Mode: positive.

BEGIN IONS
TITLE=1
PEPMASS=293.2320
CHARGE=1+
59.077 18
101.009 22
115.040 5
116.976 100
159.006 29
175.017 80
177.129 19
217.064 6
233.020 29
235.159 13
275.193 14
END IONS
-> The ion is C15H33O5+. A better scan would help confirm this. Some main peaks are unassigned, so the spectrum may be mixed. Elutes at 233 s.

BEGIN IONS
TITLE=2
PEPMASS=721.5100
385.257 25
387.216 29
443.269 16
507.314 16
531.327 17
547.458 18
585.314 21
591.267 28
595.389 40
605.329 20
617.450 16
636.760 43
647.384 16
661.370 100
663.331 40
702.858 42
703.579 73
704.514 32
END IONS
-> Unknown. Elutes at 1916 s.

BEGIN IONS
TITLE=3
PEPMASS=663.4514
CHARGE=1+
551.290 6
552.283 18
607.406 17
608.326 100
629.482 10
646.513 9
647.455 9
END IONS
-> The ion is C42H64O4P+. A better scan would help confirm this. Some main peaks are unassigned, so the spectrum may be mixed. Elutes at 1700 s.

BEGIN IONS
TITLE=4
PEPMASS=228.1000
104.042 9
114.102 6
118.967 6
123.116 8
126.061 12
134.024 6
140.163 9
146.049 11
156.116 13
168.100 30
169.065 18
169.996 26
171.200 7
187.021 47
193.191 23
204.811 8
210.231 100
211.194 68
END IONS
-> By mass alone: 114.102 C5H12N3+. Elutes at 2030 s.

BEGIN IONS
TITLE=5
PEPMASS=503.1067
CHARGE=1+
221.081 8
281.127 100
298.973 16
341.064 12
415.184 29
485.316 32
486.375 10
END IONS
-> Likely siloxane background ion. A better scan would help confirm this. Elutes at 1026 s.

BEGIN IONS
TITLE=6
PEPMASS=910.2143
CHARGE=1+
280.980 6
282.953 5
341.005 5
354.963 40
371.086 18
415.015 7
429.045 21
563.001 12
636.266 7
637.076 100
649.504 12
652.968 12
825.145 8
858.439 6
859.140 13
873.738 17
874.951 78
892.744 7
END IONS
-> Likely siloxane background ion. A better scan would help confirm this. Elutes at 1030 s.

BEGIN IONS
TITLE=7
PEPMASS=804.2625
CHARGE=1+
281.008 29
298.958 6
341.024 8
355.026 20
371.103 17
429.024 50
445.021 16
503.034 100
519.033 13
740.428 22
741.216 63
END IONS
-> Likely siloxane background ion. A better scan would help confirm this. Elutes at 1080 s.

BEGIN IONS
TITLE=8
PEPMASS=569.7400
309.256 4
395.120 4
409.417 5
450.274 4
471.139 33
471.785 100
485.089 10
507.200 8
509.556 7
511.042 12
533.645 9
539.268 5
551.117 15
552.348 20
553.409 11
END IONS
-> Likely inorganic or metal-containing ion. A better scan would help confirm this. Elutes at 137 s.

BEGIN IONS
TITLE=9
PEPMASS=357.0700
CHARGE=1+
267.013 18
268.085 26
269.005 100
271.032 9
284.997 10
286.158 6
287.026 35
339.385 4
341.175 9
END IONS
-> Candidate ion formulas, none certain: C15H12F3N2O5+ (score 0.09, explains 63%); C18H14FN2O3S+ (score 0.08, explains 63%). Elutes at 383 s.

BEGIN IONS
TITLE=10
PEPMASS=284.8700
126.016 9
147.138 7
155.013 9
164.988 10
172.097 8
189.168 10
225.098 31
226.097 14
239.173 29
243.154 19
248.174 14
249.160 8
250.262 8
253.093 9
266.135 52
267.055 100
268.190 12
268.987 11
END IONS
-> Likely inorganic or metal-containing ion. A better scan would help confirm this. Elutes at 271 s.

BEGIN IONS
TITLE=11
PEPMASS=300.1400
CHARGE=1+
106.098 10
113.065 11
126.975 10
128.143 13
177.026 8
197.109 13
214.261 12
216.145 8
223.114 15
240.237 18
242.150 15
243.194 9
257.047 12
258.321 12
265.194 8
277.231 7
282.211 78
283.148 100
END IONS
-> By mass alone: 128.143 C8H18N+, 106.098 C3H12N3O+. Elutes at 958 s.

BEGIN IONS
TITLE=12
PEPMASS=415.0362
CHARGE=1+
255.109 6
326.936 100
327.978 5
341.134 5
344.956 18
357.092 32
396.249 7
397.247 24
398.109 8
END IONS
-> Likely inorganic or metal-containing ion. A better scan would help confirm this. Elutes at 596 s.

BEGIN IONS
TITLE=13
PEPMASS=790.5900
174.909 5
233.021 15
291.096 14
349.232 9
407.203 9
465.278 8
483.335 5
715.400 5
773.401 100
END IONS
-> The ion is C39H84NO14+. A better scan would help confirm this. Some main peaks are unassigned, so the spectrum may be mixed. Elutes at 286 s.

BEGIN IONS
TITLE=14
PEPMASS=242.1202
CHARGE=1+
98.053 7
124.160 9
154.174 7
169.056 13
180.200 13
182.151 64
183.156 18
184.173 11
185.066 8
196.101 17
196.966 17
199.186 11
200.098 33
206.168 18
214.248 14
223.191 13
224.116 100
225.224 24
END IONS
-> Ion formula probably C12H20NO2S+. A better scan would help confirm this. Some main peaks are unassigned, so the spectrum may be mixed. Elutes at 1304 s.

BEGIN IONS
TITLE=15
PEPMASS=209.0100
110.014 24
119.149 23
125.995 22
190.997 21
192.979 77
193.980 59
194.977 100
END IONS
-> Likely inorganic or metal-containing ion. Elutes at 449 s.

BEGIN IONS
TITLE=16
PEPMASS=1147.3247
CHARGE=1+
267.198 4
281.097 20 C21H13O+
341.067 11
355.126 13
355.953 10
428.438 7
429.139 6
430.158 11
464.024 7
502.690 6
504.151 18
949.691 6
1060.720 5
1105.897 8
1109.953 4
1111.641 26
1112.339 100
1128.774 11
END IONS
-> Ion formula probably C54H60NaO26+. Elutes at 1279 s.

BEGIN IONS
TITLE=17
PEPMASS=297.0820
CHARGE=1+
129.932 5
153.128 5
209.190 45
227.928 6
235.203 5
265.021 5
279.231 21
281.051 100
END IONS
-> Likely siloxane background ion. Elutes at 299 s.

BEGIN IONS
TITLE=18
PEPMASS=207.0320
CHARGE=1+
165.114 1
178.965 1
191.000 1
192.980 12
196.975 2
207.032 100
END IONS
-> Likely inorganic or metal-containing ion. Elutes at 524 s.

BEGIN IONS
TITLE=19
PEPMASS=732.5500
115.075 13 C6H11O2+
117.091 100 C6H13O2+
175.133 47 C9H19O3+
233.175 18 C12H25O4+
END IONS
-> [M+NH4]+ of C36H74O13, probably PPG (12), CC(O)COC(C)COC(C)COC(C)COC(C)COC(C)COC(C)COC(C)COC(C)COC(C)COC(C)COC(C)CO. Elutes at 263 s.
Possible structures for C36H74O13 [M+NH4]+ (probability): PPG (12), CC(O)COC(C)COC(C)COC(C)COC(C)COC(C)COC(C)COC(C)COC(C)COC(C)COC(C)COC(C)CO: 0.89 | none of these: 0.11

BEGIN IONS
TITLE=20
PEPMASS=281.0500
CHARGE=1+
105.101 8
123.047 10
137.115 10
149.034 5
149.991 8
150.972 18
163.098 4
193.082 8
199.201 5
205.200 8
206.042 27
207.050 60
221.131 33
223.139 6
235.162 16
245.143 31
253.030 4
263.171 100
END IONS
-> Neutral losses: C2H2O3 to 207.050. Elutes at 960 s.

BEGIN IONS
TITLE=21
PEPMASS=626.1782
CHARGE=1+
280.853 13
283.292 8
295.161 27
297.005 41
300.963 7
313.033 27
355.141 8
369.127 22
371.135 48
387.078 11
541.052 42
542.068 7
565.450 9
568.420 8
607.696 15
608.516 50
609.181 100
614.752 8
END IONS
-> Likely siloxane background ion. A better scan would help confirm this. Elutes at 919 s.

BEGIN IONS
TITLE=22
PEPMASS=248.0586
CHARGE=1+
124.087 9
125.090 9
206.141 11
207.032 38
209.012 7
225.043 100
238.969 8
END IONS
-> Likely siloxane background ion. Elutes at 320 s.

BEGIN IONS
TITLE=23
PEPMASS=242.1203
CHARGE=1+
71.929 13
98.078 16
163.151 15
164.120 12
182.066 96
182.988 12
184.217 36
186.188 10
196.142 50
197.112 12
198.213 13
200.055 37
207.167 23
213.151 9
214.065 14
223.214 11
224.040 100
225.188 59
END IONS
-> Ion formula probably C12H20NO2S+. A better scan would help confirm this. Some main peaks are unassigned, so the spectrum may be mixed. Elutes at 1351 s.

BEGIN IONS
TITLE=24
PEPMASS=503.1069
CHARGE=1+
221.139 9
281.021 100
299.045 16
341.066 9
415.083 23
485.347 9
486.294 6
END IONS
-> Likely siloxane background ion. A better scan would help confirm this. Elutes at 476 s.

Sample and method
Mass spectrometer: LTQ Velos ETD
Sample: run type: blank; method: LC-MS/MS lipidomics positive mode
Project: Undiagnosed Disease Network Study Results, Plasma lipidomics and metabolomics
